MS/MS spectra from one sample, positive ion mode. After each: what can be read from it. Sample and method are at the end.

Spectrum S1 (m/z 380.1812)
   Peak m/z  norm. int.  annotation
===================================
     70.065           9    C4H8N+
     72.081          35   C4H10N+
     84.045           2
     84.081           6   C5H10N+
     86.097          22   C5H12N+
     88.039           4
    110.071           3
    120.081          25
    121.084           2
    127.087          11 C6H11N2O+
    129.102           5
    132.102           3
    136.076           2
    142.086          11 C7H12NO2+
    155.043           5
    166.086          19 C9H12NO2+
    169.097           7 C8H13N2O2+
    170.081           2
    187.108         100 C8H15N2O3+
    188.111           9
    215.103          18 C9H15N2O4+
    268.127           8
Which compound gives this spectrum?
Tentatively Asp-Val-Phe, CC(C)C(NC(=O)C(N)CC(=O)O)C(=O)NC(Cc1ccccc1)C(=O)O or a related isomer (C18H25N3O6, [M+H]+). Class: Polypeptides. (p = 0.67). Retention 127 s.
Possible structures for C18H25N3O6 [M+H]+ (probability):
- 0.67 Asp-Val-Phe, CC(C)C(NC(=O)C(N)CC(=O)O)C(=O)NC(Cc1ccccc1)C(=O)O
- 0.33 none of these

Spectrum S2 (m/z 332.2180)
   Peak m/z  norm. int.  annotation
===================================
     60.045           6   C2H6NO+
     86.097          34   C5H12N+
     87.055           8  C3H7N2O+
    105.066           3
    120.081           2
    128.107           7  C7H14NO+
    132.102           4
    149.060           2
    173.129         100 C8H17N2O2+
    174.132           9
    201.123          18 C9H17N2O3+
Identity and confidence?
Tentatively Ser-Ile-Leu, CCC(C)C(NC(=O)C(N)CO)C(=O)NC(CC(C)C)C(=O)O or a related isomer (C15H29N3O5, [M+H]+). Class: Carboxylic acids and derivatives. (p = 0.51). Retention 128 s.
Possible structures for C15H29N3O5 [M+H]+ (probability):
- 0.16 Ser-Ile-Ile, CCC(C)C(NC(=O)C(NC(=O)C(N)CO)C(C)CC)C(=O)O
- 0.10 Ser-Ile-Leu, CCC(C)C(NC(=O)C(N)CO)C(=O)NC(CC(C)C)C(=O)O
- 0.04 Ser-Leu-Leu, CC(C)CC(NC(=O)C(CC(C)C)NC(=O)C(N)CO)C(=O)O
- 0.04 Ser-Leu-Ile, CCC(C)C(NC(=O)C(CC(C)C)NC(=O)C(N)CO)C(=O)O
- 0.66 none of these

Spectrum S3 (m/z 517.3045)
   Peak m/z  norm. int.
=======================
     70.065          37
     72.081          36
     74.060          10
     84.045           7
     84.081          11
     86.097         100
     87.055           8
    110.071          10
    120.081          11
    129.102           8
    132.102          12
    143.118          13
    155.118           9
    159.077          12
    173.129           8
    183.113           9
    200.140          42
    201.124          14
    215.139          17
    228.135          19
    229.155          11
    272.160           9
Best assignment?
Ion C23H42N5O8+, likely [M+H]+ of C23H41N5O8; structure open. The selected precursor is its M+1 isotope peak. (p = 0.73). Retention 128 s.

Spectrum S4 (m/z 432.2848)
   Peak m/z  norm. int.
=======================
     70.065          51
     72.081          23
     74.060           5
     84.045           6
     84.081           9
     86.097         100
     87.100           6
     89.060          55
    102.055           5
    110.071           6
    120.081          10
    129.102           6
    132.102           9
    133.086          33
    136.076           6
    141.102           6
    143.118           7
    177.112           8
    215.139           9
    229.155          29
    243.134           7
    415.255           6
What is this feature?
Fragments with one fitting formula: 102.055 C4H8NO2+, 89.060 C4H9O2+, 86.097 C5H12N+, 84.081 C5H10N+, 84.045 C4H6NO+, 74.060 C3H8NO+, 72.081 C4H10N+, 70.065 C4H8N+. Retention 128 s.

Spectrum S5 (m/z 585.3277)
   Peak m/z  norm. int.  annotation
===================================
     70.065         100    C4H8N+
     72.081          47   C4H10N+
     84.045          11   C4H6NO+
     84.081          15   C5H10N+
     86.097          63   C5H12N+
    102.055           7  C4H8NO2+
    110.071          13   C5H8N3+
    120.081          14
    127.087           7 C6H11N2O+
    129.102          18
    136.076          10  C8H10NO+
    155.082          68 C7H11N2O2+
    157.097           7 C7H13N2O2+
    189.124          11 C8H17N2O3+
    197.129           7 C10H17N2O2+
    215.139          24 C10H19N2O3+
    226.155          16 C11H20N3O2+
    230.114           6 C9H16N3O4+
    243.134           6
    254.150          28 C12H20N3O3+
    343.198          58
    344.201          10
What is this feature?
Ion C26H45N6O9+, likely [M+H]+ of C26H44N6O9; structure open. A better scan would help confirm this. (p = 0.76). Retention 129 s.
Possible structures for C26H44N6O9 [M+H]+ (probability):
- 0.10 CC(C)CC(NC(=O)C1CCCN1C(=O)C(N)CCC(N)=O)C(=O)NC(CCC(=O)O)C(=O)NC(C(=O)O)C(C)C (in silico)
- 0.90 none of these

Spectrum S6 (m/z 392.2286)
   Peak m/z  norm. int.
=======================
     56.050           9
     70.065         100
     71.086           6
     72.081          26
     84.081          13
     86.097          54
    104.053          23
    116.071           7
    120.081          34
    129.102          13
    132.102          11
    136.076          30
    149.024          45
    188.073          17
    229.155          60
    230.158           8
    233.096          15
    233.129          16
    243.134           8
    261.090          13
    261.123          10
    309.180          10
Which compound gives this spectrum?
Fragments with one fitting formula: 116.071 C5H10NO2+, 86.097 C5H12N+, 84.081 C5H10N+, 72.081 C4H10N+, 71.086 C5H11+, 70.065 C4H8N+, 56.050 C3H6N+. Retention 130 s.

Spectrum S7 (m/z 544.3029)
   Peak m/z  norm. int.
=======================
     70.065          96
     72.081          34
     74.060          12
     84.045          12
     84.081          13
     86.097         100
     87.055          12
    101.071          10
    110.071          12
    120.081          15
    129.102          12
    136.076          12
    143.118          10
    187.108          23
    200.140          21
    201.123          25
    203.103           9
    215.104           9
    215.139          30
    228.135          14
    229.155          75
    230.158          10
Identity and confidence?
Fragments with one fitting formula: 101.071 C4H9N2O+, 87.055 C3H7N2O+, 86.097 C5H12N+, 84.081 C5H10N+, 84.045 C4H6NO+, 74.060 C3H8NO+, 72.081 C4H10N+, 70.065 C4H8N+. Candidate ion formulas, none certain: C29H42N3O7+ (score 0.09, explains 97%). Retention 131 s.

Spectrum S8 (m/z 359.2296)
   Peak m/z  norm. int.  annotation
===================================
     69.070           3
     70.066          17    C4H8N+
     72.081           5   C4H10N+
     84.081           3
     86.097         100   C5H12N+
     87.056           3
     87.100           4
     88.040           3
    116.071           3
    120.081           5
    132.102           9 C6H14NO2+
    141.102           7 C7H13N2O+
    155.118           8 C8H15N2O+
    156.102           4
    183.113          14 C9H15N2O2+
    200.140          39 C9H18N3O2+
    201.124          43 C9H17N2O3+
    213.124           3
    217.134           3
    228.135          13 C10H18N3O3+
    229.119           9 C10H17N2O4+
    229.155           3
What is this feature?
Tentatively Asn-Leu-Ile, CCC(C)C(NC(=O)C(CC(C)C)NC(=O)C(N)CC(N)=O)C(=O)O or a related isomer (C16H30N4O5, [M+H]+). Class: Polypeptides. (p = 0.52). Retention 131 s.

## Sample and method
Sample origin: Mus musculus
Instrument: Q Exactive
This injection: method: C18 UHPLC, Q Exactive, positive mode; material: feces; strain: C57BL/6N
Title: Mouse Sleep Disruption Study and Intervation
Keywords: Sleep Disruption
